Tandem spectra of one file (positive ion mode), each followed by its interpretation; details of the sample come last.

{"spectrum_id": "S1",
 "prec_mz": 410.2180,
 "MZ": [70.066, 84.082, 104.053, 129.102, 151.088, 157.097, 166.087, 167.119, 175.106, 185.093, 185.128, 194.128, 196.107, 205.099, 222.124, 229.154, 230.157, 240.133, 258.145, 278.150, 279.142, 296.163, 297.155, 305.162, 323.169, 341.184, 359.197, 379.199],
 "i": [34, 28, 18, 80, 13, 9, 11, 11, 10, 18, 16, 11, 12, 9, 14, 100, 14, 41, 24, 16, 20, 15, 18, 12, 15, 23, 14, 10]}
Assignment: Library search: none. No confident formula. Fragments with one fitting formula: 157.097 C7H13N2O2+, 129.102 C6H13N2O+. RT = 3.4 min

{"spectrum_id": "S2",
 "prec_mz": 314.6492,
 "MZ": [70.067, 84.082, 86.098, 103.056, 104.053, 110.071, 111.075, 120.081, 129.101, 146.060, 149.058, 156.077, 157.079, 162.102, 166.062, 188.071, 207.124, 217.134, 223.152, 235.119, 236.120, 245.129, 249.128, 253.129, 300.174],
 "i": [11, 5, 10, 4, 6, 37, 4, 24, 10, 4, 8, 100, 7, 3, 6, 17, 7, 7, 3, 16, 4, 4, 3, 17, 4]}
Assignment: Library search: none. No confident formula. Fragments with one fitting formula: 110.071 C5H8N3+. RT = 3.4 min

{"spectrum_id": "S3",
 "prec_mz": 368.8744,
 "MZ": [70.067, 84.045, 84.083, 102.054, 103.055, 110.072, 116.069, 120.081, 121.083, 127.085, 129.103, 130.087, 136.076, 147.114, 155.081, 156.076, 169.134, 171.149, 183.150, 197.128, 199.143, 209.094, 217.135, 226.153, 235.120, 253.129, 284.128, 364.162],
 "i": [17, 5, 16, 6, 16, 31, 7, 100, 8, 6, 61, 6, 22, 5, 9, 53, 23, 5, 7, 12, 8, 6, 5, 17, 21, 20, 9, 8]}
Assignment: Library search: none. No confident formula. Fragments with one fitting formula: 156.076 C6H10N3O2+, 155.081 C7H11N2O2+. RT = 3.4 min

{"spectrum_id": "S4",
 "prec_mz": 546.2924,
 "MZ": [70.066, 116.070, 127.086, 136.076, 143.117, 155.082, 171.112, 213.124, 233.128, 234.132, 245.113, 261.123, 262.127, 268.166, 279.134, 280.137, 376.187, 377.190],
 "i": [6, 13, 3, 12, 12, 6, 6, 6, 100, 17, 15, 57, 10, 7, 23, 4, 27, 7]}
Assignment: Tentatively CC(N)C(=O)NC(C(=O)N1CCCC1C(=O)NC(Cc1ccc(O)cc1)C(=O)N1CCCC1C(=O)O)C(C)C or a related isomer (C27H39N5O7, [M+H]+). Likely class: Polypeptides. RT = 3.4 min.
Assigned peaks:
- 376.187 = C19H26N3O5+ loss of C8H14N2O2
- 279.134 = C14H19N2O4+
- 268.166 = C13H22N3O3+
- 261.123 = C14H17N2O3+
- 245.113 = C10H17N2O5+
- 233.128 = C13H17N2O2+
- 213.124 = C10H17N2O3+
- 171.112 = C8H15N2O2+
- 155.082 = C7H11N2O2+
- 143.117 = C7H15N2O+
- 136.076 = C8H10NO+
- 116.070 = C5H10NO2+
Chance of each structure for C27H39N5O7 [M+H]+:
- CC(N)C(=O)NC(C(=O)N1CCCC1C(=O)NC(Cc1ccc(O)cc1)C(=O)N1CCCC1C(=O)O)C(C)C 63%
- not listed 37%

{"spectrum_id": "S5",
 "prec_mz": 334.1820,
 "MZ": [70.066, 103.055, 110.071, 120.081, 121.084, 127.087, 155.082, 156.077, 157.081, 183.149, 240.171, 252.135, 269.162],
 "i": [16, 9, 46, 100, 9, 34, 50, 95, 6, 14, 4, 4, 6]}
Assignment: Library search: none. No confident formula. Fragments with one fitting formula: 127.087 C6H11N2O+, 110.071 C5H8N3+, 103.055 C8H7+. RT = 3.5 min

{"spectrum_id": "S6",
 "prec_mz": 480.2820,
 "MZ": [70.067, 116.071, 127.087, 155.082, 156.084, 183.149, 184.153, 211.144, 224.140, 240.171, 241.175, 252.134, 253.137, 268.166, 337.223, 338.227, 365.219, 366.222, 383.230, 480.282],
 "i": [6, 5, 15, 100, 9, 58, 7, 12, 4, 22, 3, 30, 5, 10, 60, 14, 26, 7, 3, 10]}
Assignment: Tentatively CCC(C)C(NC(=O)C1CCCN1C(=O)CNC(=O)C1CCCN1)C(=O)N1CCCC1C(=O)O or a related isomer (C23H37N5O6, [M+H]+). RT = 3.5 min.
Assigned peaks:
- 480.282 = precursor
- 365.219 = C18H29N4O4+ loss of C5H9NO2
- 337.223 = C17H29N4O3+ loss of C6H9NO3
- 268.166 = C13H22N3O3+
- 252.134 = C12H18N3O3+
- 240.171 = C12H22N3O2+
- 211.144 = C11H19N2O2+
- 183.149 = C10H19N2O+
- 155.082 = C7H11N2O2+
- 127.087 = C6H11N2O+
- 116.071 = C5H10NO2+
Chance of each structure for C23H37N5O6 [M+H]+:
- CCC(C)C(NC(=O)C1CCCN1C(=O)CNC(=O)C1CCCN1)C(=O)N1CCCC1C(=O)O 57%
- CC(C)CC(NC(=O)C1CCCN1C(=O)CNC(=O)C1CCCN1)C(=O)N1CCCC1C(=O)O (in silico) 3%
- not listed 40%

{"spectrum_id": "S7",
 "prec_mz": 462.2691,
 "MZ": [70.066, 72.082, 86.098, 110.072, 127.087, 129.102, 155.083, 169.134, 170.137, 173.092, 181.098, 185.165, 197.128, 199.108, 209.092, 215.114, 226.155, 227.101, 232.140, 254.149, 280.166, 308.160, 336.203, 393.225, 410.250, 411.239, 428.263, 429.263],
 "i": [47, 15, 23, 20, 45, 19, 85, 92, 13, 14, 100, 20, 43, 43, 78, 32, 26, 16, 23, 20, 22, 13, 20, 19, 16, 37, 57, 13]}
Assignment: Tentative composition C23H36N5O5+. This ion alone may not settle the call. RT = 3.5 min.
Assigned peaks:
- 410.250 = C20H34N4O5+•
- 393.225 = C20H31N3O5+•
- 336.203 = C16H26N5O3+ loss of C7H10O2
- 308.160 = C15H22N3O4+ loss of C8H14N2O
- 280.166 = C14H22N3O3+ loss of C9H14N2O2
- 254.149 = C12H20N3O3+
- 232.140 = C8H18N5O3+
- 227.101 = C8H13N5O3+•
- 226.155 = C11H20N3O2+
- 215.114 = C8H15N4O3+
- 209.092 = C10H13N2O3+
- 199.108 = C9H15N2O3+
- 197.128 = C10H17N2O2+
- 185.165 = C10H21N2O+
- 181.098 = C9H13N2O2+
- 173.092 = C7H13N2O3+
- 169.134 = C9H17N2O+
- 129.102 = C6H13N2O+
- 127.087 = C6H11N2O+

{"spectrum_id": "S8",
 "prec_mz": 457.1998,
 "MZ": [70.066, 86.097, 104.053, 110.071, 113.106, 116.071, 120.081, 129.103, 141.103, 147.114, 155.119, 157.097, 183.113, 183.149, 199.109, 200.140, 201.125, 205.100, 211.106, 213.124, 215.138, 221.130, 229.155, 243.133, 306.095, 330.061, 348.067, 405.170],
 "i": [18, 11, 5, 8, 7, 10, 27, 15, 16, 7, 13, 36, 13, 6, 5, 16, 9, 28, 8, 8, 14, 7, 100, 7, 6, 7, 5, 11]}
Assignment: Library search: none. No confident formula. Fragments with one fitting formula: 157.097 C7H13N2O2+, 110.071 C5H8N3+. RT = 3.5 min

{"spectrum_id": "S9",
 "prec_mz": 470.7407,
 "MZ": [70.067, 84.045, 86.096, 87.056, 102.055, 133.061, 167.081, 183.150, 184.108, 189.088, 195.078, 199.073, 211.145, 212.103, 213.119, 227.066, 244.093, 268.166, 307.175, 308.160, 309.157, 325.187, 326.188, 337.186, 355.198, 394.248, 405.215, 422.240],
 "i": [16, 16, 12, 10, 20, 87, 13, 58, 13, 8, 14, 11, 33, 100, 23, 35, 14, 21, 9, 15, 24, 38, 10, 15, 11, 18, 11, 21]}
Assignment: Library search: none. No confident formula. Fragments with one fitting formula: 167.081 C8H11N2O2+, 102.055 C4H8NO2+, 87.056 C3H7N2O+, 86.096 C5H12N+. RT = 3.5 min

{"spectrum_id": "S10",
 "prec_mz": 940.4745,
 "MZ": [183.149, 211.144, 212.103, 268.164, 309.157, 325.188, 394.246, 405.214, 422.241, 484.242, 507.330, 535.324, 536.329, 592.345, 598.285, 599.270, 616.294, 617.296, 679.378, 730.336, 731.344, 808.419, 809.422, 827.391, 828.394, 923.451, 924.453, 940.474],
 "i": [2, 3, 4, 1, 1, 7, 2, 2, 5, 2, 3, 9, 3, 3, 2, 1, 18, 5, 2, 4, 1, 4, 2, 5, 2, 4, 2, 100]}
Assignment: Tentative composition C45H66N9O13+. This ion alone may not settle the call. RT = 3.5 min.
Assigned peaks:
- 940.474 = precursor
- 923.451 = C45H63N8O13+ loss of NH3
- 827.391 = C39H55N8O12+ loss of C6H11NO
- 808.419 = C36H58N9O12+ loss of C9H8O
- 730.336 = C29H48N9O13+
- 405.214 = C21H25N8O+
- 309.157 = C15H17N8+
- 268.164 = C13H22N3O3+
- 212.103 = C9H14N3O3+
- 211.144 = C11H19N2O2+
- 183.149 = C10H19N2O+

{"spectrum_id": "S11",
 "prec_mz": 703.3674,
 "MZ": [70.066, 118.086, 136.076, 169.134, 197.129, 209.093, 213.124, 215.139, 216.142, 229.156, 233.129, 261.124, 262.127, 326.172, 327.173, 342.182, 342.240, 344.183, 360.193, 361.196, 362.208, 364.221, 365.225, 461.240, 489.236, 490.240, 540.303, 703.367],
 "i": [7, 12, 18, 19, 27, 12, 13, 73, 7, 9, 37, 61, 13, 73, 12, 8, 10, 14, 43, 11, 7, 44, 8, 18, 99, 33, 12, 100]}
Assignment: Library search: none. No confident formula. Fragments with one fitting formula: 169.134 C9H17N2O+, 118.086 C5H12NO2+. RT = 3.6 min

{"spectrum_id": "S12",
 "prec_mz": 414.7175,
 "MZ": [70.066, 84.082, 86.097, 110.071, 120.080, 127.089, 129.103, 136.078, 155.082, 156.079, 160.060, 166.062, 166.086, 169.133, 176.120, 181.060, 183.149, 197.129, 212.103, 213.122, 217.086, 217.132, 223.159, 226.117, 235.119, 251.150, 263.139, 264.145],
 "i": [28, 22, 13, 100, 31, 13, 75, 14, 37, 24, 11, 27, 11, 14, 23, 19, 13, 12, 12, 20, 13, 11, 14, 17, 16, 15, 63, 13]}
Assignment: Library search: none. No confident formula. Fragments with one fitting formula: 160.060 C6H10NO4+, 155.082 C7H11N2O2+, 110.071 C5H8N3+, 86.097 C5H12N+. RT = 3.7 min

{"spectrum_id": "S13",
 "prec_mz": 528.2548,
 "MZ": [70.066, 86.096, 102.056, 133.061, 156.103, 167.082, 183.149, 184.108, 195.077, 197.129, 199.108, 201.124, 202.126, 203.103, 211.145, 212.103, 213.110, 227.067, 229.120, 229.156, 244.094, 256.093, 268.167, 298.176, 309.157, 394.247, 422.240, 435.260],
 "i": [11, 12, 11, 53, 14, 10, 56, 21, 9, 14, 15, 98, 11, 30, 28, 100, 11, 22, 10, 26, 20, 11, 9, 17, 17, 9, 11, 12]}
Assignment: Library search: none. No confident formula. Fragments with one fitting formula: 167.082 C8H11N2O2+, 86.096 C5H12N+. RT = 3.7 min

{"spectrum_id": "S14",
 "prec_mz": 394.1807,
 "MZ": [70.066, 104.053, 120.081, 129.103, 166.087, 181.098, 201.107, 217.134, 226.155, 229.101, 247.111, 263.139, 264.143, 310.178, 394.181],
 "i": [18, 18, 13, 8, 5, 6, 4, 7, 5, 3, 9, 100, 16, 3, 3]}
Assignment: Likely Met-Pro-Phe, CSCCC(N)C(=O)N1CCCC1C(=O)NC(Cc1ccccc1)C(=O)O or a close isomer (C19H27N3O4S, [M+H]+). RT = 3.7 min.
Assigned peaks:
- 394.181 = precursor
- 263.139 = C14H19N2O3+ loss of C5H9NOS
- 226.155 = C11H20N3O2+ loss of C8H8O2S
- 217.134 = C13H17N2O+ loss of C6H11NO3S
- 129.103 = C6H13N2O+
- 104.053 = C4H10NS+
Chance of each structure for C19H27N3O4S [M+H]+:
- Met-Pro-Phe, CSCCC(N)C(=O)N1CCCC1C(=O)NC(Cc1ccccc1)C(=O)O 72%
- not listed 28%

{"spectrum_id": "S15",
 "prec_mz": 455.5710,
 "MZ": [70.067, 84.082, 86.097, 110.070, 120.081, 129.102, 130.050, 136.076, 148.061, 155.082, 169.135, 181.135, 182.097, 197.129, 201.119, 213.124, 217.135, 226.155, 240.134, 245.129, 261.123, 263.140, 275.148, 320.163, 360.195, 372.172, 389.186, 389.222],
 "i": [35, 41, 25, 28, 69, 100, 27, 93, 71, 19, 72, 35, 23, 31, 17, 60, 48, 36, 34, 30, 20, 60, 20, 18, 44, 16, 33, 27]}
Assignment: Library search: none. No confident formula. Fragments with one fitting formula: 136.076 C8H10NO+, 130.050 C5H8NO3+, 129.102 C6H13N2O+. RT = 3.7 min

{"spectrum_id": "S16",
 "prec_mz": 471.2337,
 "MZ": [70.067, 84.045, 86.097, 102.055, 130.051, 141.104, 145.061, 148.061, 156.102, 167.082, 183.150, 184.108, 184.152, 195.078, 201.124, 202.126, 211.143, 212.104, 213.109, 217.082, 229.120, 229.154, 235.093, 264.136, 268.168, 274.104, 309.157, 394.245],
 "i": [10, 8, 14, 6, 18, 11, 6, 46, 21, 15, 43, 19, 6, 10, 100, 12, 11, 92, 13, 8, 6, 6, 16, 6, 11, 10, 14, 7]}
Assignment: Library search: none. No confident formula. Fragments with one fitting formula: 156.102 C8H14NO2+, 145.061 C5H9N2O3+, 102.055 C4H8NO2+, 86.097 C5H12N+, 84.045 C4H6NO+. RT = 3.8 min

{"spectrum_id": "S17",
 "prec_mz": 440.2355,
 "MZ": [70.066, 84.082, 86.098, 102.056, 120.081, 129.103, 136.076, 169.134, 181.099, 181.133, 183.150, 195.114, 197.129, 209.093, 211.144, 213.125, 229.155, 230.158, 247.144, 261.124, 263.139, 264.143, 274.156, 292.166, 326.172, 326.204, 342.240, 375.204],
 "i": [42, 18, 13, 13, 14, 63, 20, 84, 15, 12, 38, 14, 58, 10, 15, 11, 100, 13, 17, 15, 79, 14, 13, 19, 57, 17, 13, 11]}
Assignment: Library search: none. No confident formula. Fragments with one fitting formula: 136.076 C8H10NO+, 129.103 C6H13N2O+. RT = 3.8 min

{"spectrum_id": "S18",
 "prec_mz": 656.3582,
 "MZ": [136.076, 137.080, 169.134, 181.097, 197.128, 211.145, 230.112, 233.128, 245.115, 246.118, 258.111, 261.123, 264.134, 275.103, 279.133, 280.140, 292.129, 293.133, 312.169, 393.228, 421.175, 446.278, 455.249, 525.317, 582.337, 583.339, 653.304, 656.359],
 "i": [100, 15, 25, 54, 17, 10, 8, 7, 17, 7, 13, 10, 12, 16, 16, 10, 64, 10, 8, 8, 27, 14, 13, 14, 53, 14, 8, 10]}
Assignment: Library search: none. No confident formula. Fragments with one fitting formula: 169.134 C9H17N2O+, 136.076 C8H10NO+. RT = 3.8 min

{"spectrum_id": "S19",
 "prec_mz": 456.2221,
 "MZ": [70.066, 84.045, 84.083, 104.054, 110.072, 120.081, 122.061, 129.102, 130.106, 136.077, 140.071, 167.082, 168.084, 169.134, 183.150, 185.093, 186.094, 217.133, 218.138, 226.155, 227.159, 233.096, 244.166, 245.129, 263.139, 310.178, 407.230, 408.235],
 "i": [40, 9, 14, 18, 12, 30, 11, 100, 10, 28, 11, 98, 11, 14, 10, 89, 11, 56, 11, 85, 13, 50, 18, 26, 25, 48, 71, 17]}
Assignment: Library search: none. No confident formula. Fragments with one fitting formula: 169.134 C9H17N2O+, 167.082 C8H11N2O2+, 140.071 C7H10NO2+, 129.102 C6H13N2O+. RT = 3.8 min

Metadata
Source given for the study: food metagenome
Instrument: maXis
Sample metadata: setting: solid material, frozen; extract: ethanol-water (19:1); material: Cheese_cow_semi_hard_or_soft; method: C18 reverse phase UHPLC, ESI positive, Bruker maXis impact HD
Title: GFOP - Food - Beverage - Data set 1
